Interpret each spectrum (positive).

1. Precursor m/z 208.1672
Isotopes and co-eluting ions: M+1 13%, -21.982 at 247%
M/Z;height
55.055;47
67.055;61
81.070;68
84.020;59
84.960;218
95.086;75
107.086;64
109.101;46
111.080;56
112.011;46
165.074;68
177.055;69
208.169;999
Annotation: Ion formula C11H23NNaO+; adduct and structure open. This ion alone may not settle the call. Retention time: 7.3 min. Collision energy 40.

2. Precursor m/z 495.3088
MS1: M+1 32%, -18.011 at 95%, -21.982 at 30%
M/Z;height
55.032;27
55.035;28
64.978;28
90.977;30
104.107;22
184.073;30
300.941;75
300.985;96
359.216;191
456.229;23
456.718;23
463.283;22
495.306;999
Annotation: Mass differences fit CH4O to 463.283. By mass alone: 104.107 C5H14NO+. Retention time: 7.3 min. Collision energy 40.

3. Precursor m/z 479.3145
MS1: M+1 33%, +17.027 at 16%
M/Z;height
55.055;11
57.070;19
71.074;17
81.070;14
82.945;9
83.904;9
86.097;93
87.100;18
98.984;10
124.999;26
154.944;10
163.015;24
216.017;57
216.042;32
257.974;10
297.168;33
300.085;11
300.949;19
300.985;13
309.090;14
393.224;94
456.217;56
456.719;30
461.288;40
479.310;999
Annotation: By mass alone: 86.097 C5H12N+, 81.070 C6H9+, 57.070 C4H9+, 55.055 C4H7+. Often a marker: 86.097 (leucine or isoleucine immonium); isomers are possible. Retention time: 7.3 min. Collision energy 40.

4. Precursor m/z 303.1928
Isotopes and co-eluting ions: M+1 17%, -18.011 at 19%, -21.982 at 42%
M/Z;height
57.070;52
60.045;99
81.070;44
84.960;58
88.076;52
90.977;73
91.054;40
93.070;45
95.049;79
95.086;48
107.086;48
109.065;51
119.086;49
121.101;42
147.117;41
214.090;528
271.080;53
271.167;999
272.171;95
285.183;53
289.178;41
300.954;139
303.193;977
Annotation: Mass differences fit CH4O to 271.167. By mass alone: 88.076 C4H10NO+, 60.045 C2H6NO+, 57.070 C4H9+. Retention time: 7.3 min. Collision energy 40.

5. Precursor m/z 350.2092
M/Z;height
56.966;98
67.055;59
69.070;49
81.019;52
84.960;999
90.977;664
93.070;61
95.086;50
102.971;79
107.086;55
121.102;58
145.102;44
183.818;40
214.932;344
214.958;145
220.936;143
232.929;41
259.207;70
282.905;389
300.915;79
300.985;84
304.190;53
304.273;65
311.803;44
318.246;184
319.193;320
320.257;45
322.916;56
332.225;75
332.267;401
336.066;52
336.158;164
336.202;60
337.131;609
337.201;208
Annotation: By mass alone: 121.102 C9H13+, 107.086 C8H11+, 95.086 C7H11+, 93.070 C7H9+, 67.055 C5H7+. The spectrum may be mixed. Retention time: 7.3 min. Collision energy 40.

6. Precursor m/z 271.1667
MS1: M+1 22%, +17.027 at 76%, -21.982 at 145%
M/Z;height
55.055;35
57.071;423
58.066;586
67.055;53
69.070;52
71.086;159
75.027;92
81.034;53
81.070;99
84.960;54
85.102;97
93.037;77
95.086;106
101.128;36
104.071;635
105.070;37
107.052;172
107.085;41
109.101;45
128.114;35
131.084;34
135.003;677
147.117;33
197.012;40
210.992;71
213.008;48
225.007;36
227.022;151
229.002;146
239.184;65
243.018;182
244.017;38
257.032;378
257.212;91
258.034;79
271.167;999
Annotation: Ion formula C16H24NaO2+; adduct and structure open. This ion alone may not settle the call. Some main peaks are unassigned, so the spectrum may be mixed. Retention time: 7.3 min. Collision energy 40.

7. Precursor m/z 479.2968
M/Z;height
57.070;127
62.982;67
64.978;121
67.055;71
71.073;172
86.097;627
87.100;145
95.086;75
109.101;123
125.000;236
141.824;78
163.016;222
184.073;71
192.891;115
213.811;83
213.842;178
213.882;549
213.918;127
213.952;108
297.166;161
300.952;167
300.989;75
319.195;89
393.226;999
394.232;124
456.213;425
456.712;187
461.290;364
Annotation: By mass alone: 109.101 C8H13+, 95.086 C7H11+, 86.097 C5H12N+, 67.055 C5H7+, 57.070 C4H9+. The spectrum may be mixed. Retention time: 7.3 min. Collision energy 40.

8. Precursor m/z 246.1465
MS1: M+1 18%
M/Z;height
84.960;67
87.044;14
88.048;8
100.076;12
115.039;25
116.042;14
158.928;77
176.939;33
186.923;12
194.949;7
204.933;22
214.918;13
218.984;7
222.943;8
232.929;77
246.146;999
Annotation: By mass alone: 115.039 C5H7O3+, 87.044 C4H7O2+. Retention time: 7.3 min. Collision energy 40.

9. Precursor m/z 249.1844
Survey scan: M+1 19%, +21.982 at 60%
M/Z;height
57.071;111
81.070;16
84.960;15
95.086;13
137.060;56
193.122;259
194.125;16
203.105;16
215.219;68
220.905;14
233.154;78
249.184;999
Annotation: Mass differences fit C4H8 to 193.122. Tentative formulas, best first: C16H25O2+ (59% of fragment height). If C16H25O2+: peaks explained: 233.154 C15H21O2+, 193.122 C12H17O2+, 137.060 C8H9O2+, 95.086 C7H11+, 81.070 C6H9+, 57.071 C4H9+. Retention time: 7.3 min. Collision energy 40.

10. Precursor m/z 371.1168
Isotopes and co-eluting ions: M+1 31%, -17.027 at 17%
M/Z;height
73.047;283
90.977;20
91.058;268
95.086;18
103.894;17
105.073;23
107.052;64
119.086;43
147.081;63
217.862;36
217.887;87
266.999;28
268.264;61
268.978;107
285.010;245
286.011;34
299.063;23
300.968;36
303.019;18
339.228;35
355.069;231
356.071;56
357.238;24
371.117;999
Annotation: Likely siloxane background ion. Retention time: 7.3 min. Collision energy 40.

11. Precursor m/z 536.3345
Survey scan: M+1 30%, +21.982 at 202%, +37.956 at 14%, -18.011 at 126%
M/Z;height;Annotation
55.055;67;C4H7+
60.045;79;C2H6NO+
60.081;87;C3H10N+
67.055;107;C5H7+
69.070;71;C5H9+
79.055;91;C6H7+
81.070;113;C6H9+
86.097;359;C5H12N+
93.070;66;C7H9+
95.086;91;C7H11+
104.107;757;C5H14NO+
107.086;58;C8H11+
121.101;72;C9H13+
125.000;222;C2H6O4P+
135.117;48;C10H15+
184.073;999;C5H15NO4P+
264.269;50;C18H34N+
272.257;47;
282.279;63;C18H36NO+
300.971;108;
500.313;53;C26H47NO6P+ loss of 2 H2O
518.324;493;C26H49NO7P+ loss of H2O
Annotation: A weak lead: LPC 18:2;O, C26H50NO8P, [M+H]+. Retention time: 7.3 min. Collision energy 40.

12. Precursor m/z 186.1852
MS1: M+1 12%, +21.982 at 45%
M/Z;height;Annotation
55.055;9;C4H7+
57.071;81;C4H9+
69.071;12;C5H9+
71.050;9;C4H7O+
71.086;17;C5H11+
74.061;39;C3H8NO+
81.070;7;C6H9+
83.086;8;C6H11+
85.102;8;C6H13+
88.076;144;C4H10NO+ loss of C7H14
95.086;7;C7H11+ loss of C4H13NO
100.076;8;C5H10NO+ loss of C6H14
102.092;80;C5H12NO+ loss of C6H12
116.107;22;C6H14NO+ loss of C5H10
130.122;7;C7H16NO+ loss of C4H8
186.185;999;C11H24NO+ (precursor)
Annotation: Likely undecanamide, CCCCCCCCCCC(N)=O or a close isomer (C11H23NO, [M+H]+). Likely class: Fatty Acyls. Retention time: 7.3 min. Collision energy 40.
Possible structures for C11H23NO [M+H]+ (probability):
  undecanamide, CCCCCCCCCCC(N)=O, p=73%
  other, p=27%

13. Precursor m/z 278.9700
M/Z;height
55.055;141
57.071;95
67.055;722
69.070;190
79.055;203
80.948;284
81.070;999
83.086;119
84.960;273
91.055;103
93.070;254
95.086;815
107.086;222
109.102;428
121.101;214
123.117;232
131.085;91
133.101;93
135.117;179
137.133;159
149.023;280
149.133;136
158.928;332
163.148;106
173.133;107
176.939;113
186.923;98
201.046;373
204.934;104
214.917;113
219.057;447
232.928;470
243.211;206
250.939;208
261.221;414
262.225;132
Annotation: Mass differences fit C2H6O to 232.928. By mass alone: 69.070 C5H9+, 67.055 C5H7+, 57.071 C4H9+, 55.055 C4H7+. The spectrum may be mixed. Retention time: 7.3 min. Collision energy 40.

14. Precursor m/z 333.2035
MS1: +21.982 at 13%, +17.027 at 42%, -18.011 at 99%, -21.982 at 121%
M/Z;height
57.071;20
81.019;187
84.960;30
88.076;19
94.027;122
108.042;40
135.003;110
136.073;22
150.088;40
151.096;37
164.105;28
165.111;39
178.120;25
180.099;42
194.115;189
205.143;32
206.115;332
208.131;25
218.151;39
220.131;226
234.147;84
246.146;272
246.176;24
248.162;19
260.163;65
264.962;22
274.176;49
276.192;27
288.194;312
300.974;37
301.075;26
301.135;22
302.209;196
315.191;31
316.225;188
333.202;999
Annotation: By mass alone: 88.076 C4H10NO+, 57.071 C4H9+. Retention time: 7.3 min. Collision energy 40.

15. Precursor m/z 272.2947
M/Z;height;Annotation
57.071;299;C4H9+
58.066;331;C3H8N+
62.061;122;C2H8NO+
69.071;15;C5H9+
71.086;170;C5H11+
85.102;76;C6H13+
90.977;132;
102.056;15;
104.071;301;
119.086;17;
204.958;41;
212.237;26;C14H30N+ loss of C3H8O
258.033;17;
272.295;999;C17H38NO+ (precursor)
Annotation: Best ion formula, uncertain: C17H38NO+. The spectrum may be mixed. Retention time: 7.3 min. Collision energy 40.

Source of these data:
Organism: Triticum aestivum
Instrument: Thermo Q Exactive HF-X Orbitrap
Method: positive polarity, C18
Extract: 80% methanol
Material: grain
Strain: Zhengmai 7698
Sample: chromatography: Reversed phase; Thermo Hypersil GOLD C18 (100 x 2.1mm, 1.9um); cultivar: ZM7698
Data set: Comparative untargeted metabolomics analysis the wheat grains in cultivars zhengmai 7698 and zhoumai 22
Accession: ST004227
